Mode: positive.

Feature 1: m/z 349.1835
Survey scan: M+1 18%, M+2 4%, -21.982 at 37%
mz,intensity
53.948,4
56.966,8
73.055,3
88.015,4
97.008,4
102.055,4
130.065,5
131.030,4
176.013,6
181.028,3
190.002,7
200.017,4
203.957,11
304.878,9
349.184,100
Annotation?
Best ion formula, uncertain: C14H30NaO8+. This ion alone may not settle the call. RT = 1.5 min CE 55.

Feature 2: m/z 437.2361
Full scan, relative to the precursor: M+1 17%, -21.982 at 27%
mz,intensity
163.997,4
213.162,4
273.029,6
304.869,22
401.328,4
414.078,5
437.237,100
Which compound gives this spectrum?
Best ion formula, uncertain: C18H38NaO10+. This ion alone may not settle the call. RT = 1.5 min CE 55.

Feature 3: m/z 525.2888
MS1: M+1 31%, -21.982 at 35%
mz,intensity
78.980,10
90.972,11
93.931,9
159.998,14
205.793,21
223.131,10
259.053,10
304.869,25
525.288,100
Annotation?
Best ion formula, uncertain: C22H46NaO12+. This ion alone may not settle the call. RT = 1.5 min CE 55.

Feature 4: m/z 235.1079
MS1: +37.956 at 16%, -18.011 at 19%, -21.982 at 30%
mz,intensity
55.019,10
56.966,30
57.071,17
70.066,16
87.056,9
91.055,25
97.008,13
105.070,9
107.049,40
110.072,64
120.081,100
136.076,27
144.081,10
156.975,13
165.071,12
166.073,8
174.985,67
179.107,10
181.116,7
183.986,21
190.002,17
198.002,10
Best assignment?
Best ion formula, uncertain: C12H15N2O3+. RT = 1.5 min CE 55.

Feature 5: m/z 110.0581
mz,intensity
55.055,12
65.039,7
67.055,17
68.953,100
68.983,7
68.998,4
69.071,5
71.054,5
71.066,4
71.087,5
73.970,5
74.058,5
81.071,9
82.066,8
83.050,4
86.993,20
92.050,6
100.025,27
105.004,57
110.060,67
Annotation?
Best ion formula, uncertain: C6H8NO+. Some main peaks are unassigned, so the spectrum may be mixed. The spectrum may be mixed. RT = 1.5 min CE 55.

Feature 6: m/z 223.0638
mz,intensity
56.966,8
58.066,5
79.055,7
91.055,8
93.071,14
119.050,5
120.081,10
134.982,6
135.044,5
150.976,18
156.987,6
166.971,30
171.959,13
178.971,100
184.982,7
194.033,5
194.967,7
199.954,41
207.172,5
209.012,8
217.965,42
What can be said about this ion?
Low-mass fragments fit 120.081 C8H10N+, 93.071 C7H9+, 91.055 C7H7+, 79.055 C6H7+. No formula scored well. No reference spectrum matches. The spectrum may be mixed. RT = 1.5 min CE 55.

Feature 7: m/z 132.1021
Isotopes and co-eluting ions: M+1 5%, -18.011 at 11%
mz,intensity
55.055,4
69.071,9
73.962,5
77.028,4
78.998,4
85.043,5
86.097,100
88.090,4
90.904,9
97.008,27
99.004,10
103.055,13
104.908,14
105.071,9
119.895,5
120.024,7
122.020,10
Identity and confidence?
Losses from the precursor: CH2O2 to 86.097. Ion C6H14NO2+, likely [M+H]+ of C6H13NO2; structure open. RT = 1.5 min CE 55.
Ranked candidates for C6H13NO2 [M+H]+: Leucine, CC(C)CC(N)C(=O)O, p=0.13; Norleucine, CCCCC(N)C(=O)O, p=0.04; Isoleucine, CCC(C)C(N)C(=O)O, p=0.03; not listed, p=0.80

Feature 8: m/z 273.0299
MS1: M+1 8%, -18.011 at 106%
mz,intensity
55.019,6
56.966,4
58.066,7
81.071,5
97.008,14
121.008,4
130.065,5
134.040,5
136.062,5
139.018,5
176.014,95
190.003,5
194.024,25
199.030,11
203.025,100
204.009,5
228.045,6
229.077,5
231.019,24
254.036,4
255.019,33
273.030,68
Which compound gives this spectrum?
Losses from the precursor: C2H2O to 231.019, C2H2O3 to 199.030. No formula scored well. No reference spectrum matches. RT = 1.5 min CE 55.

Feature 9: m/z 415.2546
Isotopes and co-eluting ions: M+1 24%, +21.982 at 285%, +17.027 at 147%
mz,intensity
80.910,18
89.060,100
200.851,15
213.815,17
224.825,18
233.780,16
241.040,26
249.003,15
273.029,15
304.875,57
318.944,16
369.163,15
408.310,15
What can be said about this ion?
Best ion formula, uncertain: C18H39O10+. A better scan would help confirm this. Some main peaks are unassigned, so the spectrum may be mixed. RT = 1.5 min CE 55.

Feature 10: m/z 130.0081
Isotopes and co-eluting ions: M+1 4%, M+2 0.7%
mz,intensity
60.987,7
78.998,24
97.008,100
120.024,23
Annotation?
Probably not a sample metabolite as such: aluminium adduct ion, AlC3H5NO3+. RT = 1.5 min CE 55.

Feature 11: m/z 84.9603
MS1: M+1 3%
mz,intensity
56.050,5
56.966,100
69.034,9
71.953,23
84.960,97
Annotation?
Losses from the precursor: CO to 56.966. No formula scored well. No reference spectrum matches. RT = 1.5 min CE 55.

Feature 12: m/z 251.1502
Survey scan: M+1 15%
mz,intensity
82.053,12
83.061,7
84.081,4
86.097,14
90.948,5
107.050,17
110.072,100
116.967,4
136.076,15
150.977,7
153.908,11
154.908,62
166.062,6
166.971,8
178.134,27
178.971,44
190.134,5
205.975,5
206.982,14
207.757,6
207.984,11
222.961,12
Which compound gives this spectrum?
Ion C12H19N4O2+, likely [M+H]+ of C12H18N4O2; structure open. Likely class: Carboxylic acids and derivatives. RT = 1.5 min CE 55.
Ranked candidates for C12H18N4O2 [M+H]+: Cyclo(histidyl-leucyl), CC(C)CC1NC(=O)C(Cc2cnc[nH]2)NC1=O, p=0.13; not listed, p=0.87

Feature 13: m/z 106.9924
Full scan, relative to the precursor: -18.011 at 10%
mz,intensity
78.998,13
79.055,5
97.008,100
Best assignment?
Probably not a sample metabolite as such: aluminium adduct ion, AlCH4O4+. RT = 1.5 min CE 55.

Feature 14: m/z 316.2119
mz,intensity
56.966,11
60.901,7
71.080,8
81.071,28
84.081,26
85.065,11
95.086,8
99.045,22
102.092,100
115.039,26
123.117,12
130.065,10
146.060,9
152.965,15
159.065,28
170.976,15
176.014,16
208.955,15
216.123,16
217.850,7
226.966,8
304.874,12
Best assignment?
Tentatively COC(=O)CCC(=O)OCCN1C(C)(C)CC(O)CC1(C)C or a related isomer (C16H29NO5, [M+H]+). RT = 1.5 min CE 55.
Ranked candidates for C16H29NO5 [M+H]+: COC(=O)CCC(=O)OCCN1C(C)(C)CC(O)CC1(C)C, p=0.40; C=C(CC(=O)OC)OOCCN1C(C)(C)CC(O)CC1(C)C, p=0.10; not listed, p=0.50

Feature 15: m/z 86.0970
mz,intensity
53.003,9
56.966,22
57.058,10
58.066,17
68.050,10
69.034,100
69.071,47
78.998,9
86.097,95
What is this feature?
Losses from the precursor: NH3 to 69.071. Low-mass fragments fit 69.071 C5H9+. No formula scored well. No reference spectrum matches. The spectrum may be mixed. RT = 1.6 min CE 55.

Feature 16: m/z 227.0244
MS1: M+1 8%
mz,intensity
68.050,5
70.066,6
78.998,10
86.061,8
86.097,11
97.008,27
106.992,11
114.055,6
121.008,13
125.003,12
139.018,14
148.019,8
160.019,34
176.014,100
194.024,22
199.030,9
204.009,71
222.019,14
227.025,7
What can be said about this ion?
No formula scored well. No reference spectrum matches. RT = 1.6 min CE 55.

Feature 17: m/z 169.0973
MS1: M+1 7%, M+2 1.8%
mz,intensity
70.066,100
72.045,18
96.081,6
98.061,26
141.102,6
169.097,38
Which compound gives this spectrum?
[M+H]+ of C8H12N2O2, probably Cyclo(-Ala-Pro), CC1N=C(O)C2CCCN2C1=O. RT = 1.6 min CE 55.
Ranked candidates for C8H12N2O2 [M+H]+: Cyclo(-Ala-Pro), CC1N=C(O)C2CCCN2C1=O, p=0.71; not listed, p=0.29

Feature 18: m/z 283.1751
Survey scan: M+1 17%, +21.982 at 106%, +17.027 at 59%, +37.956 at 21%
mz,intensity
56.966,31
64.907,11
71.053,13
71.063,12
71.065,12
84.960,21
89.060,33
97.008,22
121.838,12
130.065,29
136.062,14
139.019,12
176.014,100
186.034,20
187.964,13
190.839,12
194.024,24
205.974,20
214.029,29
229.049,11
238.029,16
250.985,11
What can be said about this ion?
Best ion formula, uncertain: C12H27O7+. A better scan would help confirm this. Some main peaks are unassigned, so the spectrum may be mixed. RT = 1.6 min CE 55.

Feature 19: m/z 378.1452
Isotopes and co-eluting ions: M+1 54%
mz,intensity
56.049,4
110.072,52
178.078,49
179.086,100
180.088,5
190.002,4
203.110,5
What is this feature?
Low-mass fragments fit 110.072 C5H8N3+. No formula scored well. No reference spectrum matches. RT = 1.6 min CE 55.

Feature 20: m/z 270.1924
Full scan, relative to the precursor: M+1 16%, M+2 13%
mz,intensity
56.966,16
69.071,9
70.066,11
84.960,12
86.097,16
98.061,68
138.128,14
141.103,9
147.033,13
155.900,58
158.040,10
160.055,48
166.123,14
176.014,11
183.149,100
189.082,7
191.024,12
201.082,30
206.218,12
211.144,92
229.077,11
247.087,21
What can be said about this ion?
Best ion formula, uncertain: C12H24N5O2+. A better scan would help confirm this. RT = 1.6 min CE 55.
Ranked candidates for C12H23N5O2 [M+H]+: cyclo(L-Leu-Arg), CC(C)CC1NC(=O)C(CCCNC(=N)N)NC1=O, p=0.24; CCC(C)C1NC(=O)C(CCCNC(=N)N)NC1=O (in silico), p=0.03; not listed, p=0.73

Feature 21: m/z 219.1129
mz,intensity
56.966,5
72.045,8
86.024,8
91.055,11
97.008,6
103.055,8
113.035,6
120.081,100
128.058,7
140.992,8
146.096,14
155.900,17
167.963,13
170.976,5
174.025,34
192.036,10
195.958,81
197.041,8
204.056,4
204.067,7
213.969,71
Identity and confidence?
Ion C12H15N2O2+, likely [M+H]+ of C12H14N2O2; structure open. Some main peaks are unassigned, so the spectrum may be mixed. The spectrum may be mixed. RT = 1.6 min CE 55.

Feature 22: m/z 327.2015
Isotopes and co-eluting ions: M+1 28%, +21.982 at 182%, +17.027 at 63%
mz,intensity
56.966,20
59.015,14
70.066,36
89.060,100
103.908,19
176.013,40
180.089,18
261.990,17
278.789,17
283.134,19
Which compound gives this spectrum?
Low-mass fragments fit 89.060 C4H9O2+, 70.066 C4H8N+. No formula scored well. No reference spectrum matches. RT = 1.6 min CE 55.

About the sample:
Source: Bacteroides fragilis
MS platform: Thermo Q-Exactive HF
Treatment: 13C-labelled inulin tracer
Strain: ATCC 25285
Time: 24 h
Material: microbial cells
Method: Fmoc-derivatization-LC-HRMS
This injection: sample source: Bacteroides fragilis cells
Project: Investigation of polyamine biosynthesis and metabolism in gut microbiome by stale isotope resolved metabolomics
